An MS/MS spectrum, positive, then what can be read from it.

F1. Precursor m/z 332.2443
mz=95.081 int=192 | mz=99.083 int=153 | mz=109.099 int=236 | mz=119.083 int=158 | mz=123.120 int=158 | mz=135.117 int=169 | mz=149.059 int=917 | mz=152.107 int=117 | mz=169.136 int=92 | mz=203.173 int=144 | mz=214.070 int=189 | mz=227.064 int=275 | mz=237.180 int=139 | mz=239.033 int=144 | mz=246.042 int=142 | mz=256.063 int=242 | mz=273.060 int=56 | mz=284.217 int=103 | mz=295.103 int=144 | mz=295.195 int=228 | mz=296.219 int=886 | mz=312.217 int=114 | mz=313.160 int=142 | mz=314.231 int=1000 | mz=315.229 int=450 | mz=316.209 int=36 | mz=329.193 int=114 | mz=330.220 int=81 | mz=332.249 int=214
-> Tentative composition C17H34NO5+. Retention time: 212 s.

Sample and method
Organism or sample type: Homo sapiens
Acquired on: maXis
Preparation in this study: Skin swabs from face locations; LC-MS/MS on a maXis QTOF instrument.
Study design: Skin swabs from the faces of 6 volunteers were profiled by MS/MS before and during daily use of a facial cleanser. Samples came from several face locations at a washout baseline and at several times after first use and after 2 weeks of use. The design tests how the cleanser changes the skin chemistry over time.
Sample: material: facial skin swab; time: day 14, 88 hours after use; treatment: Colgate facial cleanser
Study: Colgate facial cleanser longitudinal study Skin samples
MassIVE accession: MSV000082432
